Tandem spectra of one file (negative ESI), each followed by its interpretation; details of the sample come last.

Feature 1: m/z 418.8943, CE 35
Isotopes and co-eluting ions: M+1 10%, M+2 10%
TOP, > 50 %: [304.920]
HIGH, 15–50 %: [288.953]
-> Reads as inorganic or metal-containing ion. This scan alone may not settle the call. Estimated probability 0.78. RT = 9.6 min

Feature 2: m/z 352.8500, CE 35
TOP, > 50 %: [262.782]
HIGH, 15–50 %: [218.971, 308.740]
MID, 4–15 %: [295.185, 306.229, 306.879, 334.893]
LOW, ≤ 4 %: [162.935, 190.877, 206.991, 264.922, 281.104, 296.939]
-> Reads as inorganic or metal-containing ion. Estimated probability 0.65. RT = 7.7 min

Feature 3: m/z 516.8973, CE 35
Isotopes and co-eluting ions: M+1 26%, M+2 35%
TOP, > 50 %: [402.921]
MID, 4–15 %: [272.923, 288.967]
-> Reads as inorganic or metal-containing ion. Estimated probability 0.65. RT = 9.8 min

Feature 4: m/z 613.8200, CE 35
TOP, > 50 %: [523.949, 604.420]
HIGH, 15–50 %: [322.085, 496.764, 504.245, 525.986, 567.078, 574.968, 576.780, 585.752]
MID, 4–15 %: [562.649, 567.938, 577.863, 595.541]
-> Reads as inorganic or metal-containing ion. Estimated probability 0.65. The spectrum may be mixed. RT = 6.3 min

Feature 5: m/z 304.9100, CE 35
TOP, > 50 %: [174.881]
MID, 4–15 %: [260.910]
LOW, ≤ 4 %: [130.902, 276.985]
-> Reads as inorganic or metal-containing ion. Estimated probability 0.65. The spectrum may be mixed. RT = 9.2 min

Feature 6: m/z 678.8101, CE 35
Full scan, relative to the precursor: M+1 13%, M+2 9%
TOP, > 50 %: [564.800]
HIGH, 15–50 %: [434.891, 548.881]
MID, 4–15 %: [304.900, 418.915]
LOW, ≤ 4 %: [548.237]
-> Reads as inorganic or metal-containing ion. Estimated probability 0.80. RT = 9.8 min

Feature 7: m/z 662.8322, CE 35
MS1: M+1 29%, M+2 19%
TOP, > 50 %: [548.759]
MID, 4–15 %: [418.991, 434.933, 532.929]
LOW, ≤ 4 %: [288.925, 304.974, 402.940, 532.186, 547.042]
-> Reads as inorganic or metal-containing ion. Estimated probability 0.65. RT = 9.9 min

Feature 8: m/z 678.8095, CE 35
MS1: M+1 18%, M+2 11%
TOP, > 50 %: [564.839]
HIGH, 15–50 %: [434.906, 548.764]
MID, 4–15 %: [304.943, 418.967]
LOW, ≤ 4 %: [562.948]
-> Reads as inorganic or metal-containing ion. Estimated probability 0.65. RT = 9.4 min

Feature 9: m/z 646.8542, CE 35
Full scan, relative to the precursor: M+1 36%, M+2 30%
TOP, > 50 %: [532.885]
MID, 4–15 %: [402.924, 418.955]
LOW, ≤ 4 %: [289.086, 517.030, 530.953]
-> Reads as inorganic or metal-containing ion. Estimated probability 0.65. RT = 9.8 min

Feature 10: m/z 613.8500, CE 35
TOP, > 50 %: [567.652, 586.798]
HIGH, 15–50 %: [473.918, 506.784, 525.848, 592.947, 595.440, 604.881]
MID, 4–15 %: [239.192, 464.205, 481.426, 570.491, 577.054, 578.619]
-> Reads as inorganic or metal-containing ion. Estimated probability 0.65. RT = 6.4 min

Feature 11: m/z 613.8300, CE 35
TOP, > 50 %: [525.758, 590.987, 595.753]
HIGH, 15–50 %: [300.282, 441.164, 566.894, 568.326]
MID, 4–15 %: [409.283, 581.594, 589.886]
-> Reads as inorganic or metal-containing ion. Estimated probability 0.65. The spectrum may be mixed. RT = 8.5 min

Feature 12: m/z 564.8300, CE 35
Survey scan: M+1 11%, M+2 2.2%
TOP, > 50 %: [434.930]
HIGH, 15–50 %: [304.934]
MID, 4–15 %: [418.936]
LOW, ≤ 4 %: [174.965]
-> Reads as inorganic or metal-containing ion. Estimated probability 0.65. RT = 9.4 min

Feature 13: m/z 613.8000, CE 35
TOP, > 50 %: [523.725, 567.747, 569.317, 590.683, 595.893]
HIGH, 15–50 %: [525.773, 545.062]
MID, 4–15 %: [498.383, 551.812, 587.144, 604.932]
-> Reads as inorganic or metal-containing ion. Estimated probability 0.65. The spectrum may be mixed. RT = 7.6 min

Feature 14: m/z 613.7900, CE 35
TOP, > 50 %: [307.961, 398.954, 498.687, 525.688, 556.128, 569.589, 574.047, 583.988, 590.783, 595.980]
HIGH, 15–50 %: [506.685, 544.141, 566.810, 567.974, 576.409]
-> Reads as inorganic or metal-containing ion. Estimated probability 0.65. The spectrum may be mixed. RT = 8.7 min

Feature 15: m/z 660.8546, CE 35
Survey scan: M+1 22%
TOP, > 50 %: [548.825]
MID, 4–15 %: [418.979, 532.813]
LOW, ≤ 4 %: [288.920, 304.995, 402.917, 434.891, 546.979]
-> Reads as inorganic or metal-containing ion. Estimated probability 0.65. RT = 9.8 min

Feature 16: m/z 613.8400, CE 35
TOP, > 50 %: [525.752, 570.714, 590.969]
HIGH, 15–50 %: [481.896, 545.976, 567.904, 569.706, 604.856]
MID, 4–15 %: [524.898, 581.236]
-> Reads as inorganic or metal-containing ion. Estimated probability 0.65. The spectrum may be mixed. RT = 5.3 min

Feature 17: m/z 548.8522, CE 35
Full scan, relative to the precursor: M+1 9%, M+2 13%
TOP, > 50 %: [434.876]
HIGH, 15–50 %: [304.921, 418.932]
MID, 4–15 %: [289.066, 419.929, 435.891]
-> Reads as inorganic or metal-containing ion. Estimated probability 0.65. RT = 10.0 min

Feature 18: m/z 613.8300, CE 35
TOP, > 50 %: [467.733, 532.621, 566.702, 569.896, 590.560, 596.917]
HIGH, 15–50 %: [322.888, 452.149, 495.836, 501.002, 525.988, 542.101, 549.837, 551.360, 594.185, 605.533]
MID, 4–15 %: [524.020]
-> Reads as inorganic or metal-containing ion. Estimated probability 0.65. The spectrum may be mixed. RT = 7.3 min

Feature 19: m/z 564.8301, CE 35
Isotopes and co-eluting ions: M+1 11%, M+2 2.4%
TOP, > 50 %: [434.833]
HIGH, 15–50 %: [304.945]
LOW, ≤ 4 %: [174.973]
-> Reads as inorganic or metal-containing ion. Estimated probability 0.65. RT = 9.8 min

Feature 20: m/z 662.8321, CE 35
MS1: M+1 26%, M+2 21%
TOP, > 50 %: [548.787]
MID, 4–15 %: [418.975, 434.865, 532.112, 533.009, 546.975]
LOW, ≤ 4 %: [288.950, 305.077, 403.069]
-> Reads as inorganic or metal-containing ion. Estimated probability 0.65. RT = 9.4 min

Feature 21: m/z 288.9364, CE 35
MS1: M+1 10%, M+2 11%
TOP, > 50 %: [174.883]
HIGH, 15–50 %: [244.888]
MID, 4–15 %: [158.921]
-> Reads as inorganic or metal-containing ion. Estimated probability 0.65. RT = 9.2 min

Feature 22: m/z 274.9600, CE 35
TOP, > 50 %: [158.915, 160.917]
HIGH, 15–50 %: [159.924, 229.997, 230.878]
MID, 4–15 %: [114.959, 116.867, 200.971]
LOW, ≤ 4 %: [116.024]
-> Reads as inorganic or metal-containing ion. Estimated probability 0.65. RT = 9.7 min

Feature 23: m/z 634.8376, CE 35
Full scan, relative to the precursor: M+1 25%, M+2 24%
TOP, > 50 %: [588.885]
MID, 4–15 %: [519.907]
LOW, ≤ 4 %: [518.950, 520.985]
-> Reads as inorganic or metal-containing ion. Estimated probability 0.65. RT = 9.9 min

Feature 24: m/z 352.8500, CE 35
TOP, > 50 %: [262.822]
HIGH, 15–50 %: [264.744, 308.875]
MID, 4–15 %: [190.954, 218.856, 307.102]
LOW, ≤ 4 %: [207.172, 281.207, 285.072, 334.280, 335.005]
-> Reads as inorganic or metal-containing ion. Estimated probability 0.65. RT = 6.8 min

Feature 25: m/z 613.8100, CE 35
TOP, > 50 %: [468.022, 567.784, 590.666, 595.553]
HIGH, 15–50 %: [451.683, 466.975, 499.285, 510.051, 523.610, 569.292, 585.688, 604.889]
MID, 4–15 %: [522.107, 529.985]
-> Reads as inorganic or metal-containing ion. Estimated probability 0.65. The spectrum may be mixed. RT = 7.0 min

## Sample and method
Listed for the study as a whole: food metagenome, blank sample
MS platform: LTQ-FT (Thermo Fisher Scientific)
Run details: food: Cheese (Parmesan); organism: food metagenome
Title: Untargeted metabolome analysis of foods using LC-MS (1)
